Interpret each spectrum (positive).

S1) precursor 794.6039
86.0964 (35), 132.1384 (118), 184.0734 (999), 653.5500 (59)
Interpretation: Assigned ions: 184.0734 C5H15NO4P+, 132.1384 C7H18NO+. C46H85NO7P+; most likely C46H84NO7P as [M+H]+. No structure assigned. Class: Glycerophospholipids.

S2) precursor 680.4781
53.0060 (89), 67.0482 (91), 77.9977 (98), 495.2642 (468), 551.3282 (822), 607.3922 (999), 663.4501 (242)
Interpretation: Mass differences fit NH3 to 663.4501. Tentatively Tris(2,4-di-tert-butylphenyl)phosphate, CC(C)(C)c1ccc(OP(=O)(Oc2ccc(C(C)(C)C)cc2C(C)(C)C)Oc2ccc(C(C)(C)C)cc2C(C)(C)C)c(C(C)(C)C)c1 (C42H63O4P, [M+NH4]+). Class: Organic phosphoric acids and derivatives.
Ranked candidates for C42H63O4P [M+NH4]+: Tris(2,4-di-tert-butylphenyl)phosphate, CC(C)(C)c1ccc(OP(=O)(Oc2ccc(C(C)(C)C)cc2C(C)(C)C)Oc2ccc(C(C)(C)C)cc2C(C)(C)C)c(C(C)(C)C)c1 61%; something else 39%

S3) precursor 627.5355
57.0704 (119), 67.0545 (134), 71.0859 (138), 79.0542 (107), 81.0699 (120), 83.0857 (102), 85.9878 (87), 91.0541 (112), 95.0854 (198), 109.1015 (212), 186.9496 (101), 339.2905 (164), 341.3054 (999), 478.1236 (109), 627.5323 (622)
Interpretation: C41H71O4+; most likely C41H72O5 as [M+H-H2O]+. No structure assigned. Class: Glycerolipids. This scan alone may not settle the call.

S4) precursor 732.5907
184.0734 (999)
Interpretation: Probably PC O-33:1, C41H82NO7P, as [M+H]+.

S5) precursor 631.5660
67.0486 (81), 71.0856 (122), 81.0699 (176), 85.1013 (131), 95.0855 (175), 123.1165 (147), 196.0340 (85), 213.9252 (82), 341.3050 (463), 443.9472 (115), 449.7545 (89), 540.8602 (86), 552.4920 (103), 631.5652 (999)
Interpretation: Assigned ions: 341.3050 C21H41O3+, 95.0855 C7H11+, 81.0699 C6H9+. Tentative composition C41H75O4+.

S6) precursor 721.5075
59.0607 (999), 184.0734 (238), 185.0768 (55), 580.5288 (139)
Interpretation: Tentative composition C44H70N2O4P+. This ion alone may not settle the call.

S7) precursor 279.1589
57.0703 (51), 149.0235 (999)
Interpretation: Fragment formulas: 149.0235 C8H5O3+, 57.0703 C4H9+. Tentatively Dibutyl phthalate, CCCCOC(=O)c1ccccc1C(=O)OCCCC or a related isomer (C16H22O4, [M+H]+). Class: Benzene and substituted derivatives.
Ranked candidates for C16H22O4 [M+H]+: Dibutyl phthalate, CCCCOC(=O)c1ccccc1C(=O)OCCCC 47%; Octyl hydrogen phthalate, CCCCCCCCOC(=O)c1ccccc1C(=O)O 8%; Diisobutyl phthalate, CC(C)COC(=O)c1ccccc1C(=O)OCC(C)C 6%; Butyl isobutyl phthalate, CCCCOC(=O)c1ccccc1C(=O)OCC(C)C 4%; something else 35%

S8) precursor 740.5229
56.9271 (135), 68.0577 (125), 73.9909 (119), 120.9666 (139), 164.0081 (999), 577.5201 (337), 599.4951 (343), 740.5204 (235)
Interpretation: Fragment formulas: 577.5201 C37H69O4+, 164.0081 C2H8NNaO4P+. C39H76NNaO8P+; most likely C39H76NO8P as [M+Na]+. No structure assigned. Class: Glycerophospholipids.

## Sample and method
Species: Homo sapiens
MS platform: Thermo Q Exactive Orbitrap
Material: LNCaP AI cells
Extract: butanol-methanol (1:1)
Strain: LNCaP AI
Method: positive polarity, reversed-phase C18
Run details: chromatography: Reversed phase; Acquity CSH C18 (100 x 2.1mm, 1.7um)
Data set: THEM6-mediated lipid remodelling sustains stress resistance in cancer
